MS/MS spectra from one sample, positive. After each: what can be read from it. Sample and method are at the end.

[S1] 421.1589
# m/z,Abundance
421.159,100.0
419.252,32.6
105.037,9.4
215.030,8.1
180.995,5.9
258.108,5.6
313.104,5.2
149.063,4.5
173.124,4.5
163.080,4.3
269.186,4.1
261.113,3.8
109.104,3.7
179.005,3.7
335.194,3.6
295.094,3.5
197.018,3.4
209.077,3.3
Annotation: Ion formula probably C23H26NaO6+. Another ion of the same compound would help confirm this. tR 4.5 min.

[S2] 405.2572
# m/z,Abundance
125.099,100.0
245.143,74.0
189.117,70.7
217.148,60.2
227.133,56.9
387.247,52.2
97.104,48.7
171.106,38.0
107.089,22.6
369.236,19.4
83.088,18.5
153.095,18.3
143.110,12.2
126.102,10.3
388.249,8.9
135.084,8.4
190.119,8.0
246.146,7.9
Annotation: Neutral losses: H2O to 387.247, 2 H2O to 369.236. tR 4.7 min.

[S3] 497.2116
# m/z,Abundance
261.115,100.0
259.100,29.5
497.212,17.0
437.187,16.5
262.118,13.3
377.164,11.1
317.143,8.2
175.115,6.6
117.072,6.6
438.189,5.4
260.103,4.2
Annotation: Neutral losses: C2H4O2 to 437.187. Ranked ion formulas (unconfirmed): C27H33N2O5S+, score 0.12. tR 4.8 min.

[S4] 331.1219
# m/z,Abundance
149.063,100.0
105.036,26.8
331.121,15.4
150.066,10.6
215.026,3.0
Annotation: Ion formula probably C18H19O6+. This scan alone may not settle the call. Some main peaks are unassigned, so the spectrum may be mixed. tR 4.8 min.

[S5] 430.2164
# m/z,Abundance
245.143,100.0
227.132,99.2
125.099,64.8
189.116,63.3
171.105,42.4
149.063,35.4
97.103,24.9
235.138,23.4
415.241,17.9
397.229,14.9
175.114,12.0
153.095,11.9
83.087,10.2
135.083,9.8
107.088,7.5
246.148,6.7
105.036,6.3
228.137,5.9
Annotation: By mass alone: 97.103 C7H13+, 83.087 C6H11+. tR 4.8 min.

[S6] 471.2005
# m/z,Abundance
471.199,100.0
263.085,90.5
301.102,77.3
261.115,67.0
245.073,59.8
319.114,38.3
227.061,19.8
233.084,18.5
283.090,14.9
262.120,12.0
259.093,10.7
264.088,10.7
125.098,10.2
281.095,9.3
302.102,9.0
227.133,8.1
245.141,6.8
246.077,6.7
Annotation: C24H32NaO8+; most likely C24H32O8 as [M+Na]+. No structure assigned. This scan alone may not settle the call. Estimated probability 0.76. tR 4.9 min.
Annotated peaks: 125.098: C8H13O+; 233.084: C13H13O4+; 245.141: C12H21O5+; 259.093: C13H16NaO4+; 261.115: C15H17O4+; 301.102: C15H18NaO5+; 319.114: C15H20NaO6+; 471.199: precursor

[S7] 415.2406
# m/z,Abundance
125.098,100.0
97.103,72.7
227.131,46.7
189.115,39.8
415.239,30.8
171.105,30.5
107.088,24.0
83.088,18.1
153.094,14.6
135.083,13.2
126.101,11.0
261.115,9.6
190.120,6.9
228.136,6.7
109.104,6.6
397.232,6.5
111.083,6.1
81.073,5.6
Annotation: By mass alone: 125.098 C8H13O+, 97.103 C7H13+. tR 4.9 min.

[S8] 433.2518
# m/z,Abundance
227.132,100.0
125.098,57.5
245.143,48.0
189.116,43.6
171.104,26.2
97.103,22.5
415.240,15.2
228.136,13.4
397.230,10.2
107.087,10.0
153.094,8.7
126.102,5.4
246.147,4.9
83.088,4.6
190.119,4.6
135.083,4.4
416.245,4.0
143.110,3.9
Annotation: Neutral losses: H2O to 415.240, 2 H2O to 397.230. By mass alone: 107.087 C8H11+. tR 4.9 min.

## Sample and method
Source: Homo sapiens
Instrument: maXis
Preparation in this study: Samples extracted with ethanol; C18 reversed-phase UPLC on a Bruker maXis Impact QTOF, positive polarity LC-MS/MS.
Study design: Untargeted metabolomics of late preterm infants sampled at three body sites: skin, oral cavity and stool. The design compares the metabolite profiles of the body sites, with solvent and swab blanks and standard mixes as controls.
Material: oral cavity swab
Clinical group: healthy late preterm infant
Method: C18 RP-UPLC maXis Impact positive mode
MassIVE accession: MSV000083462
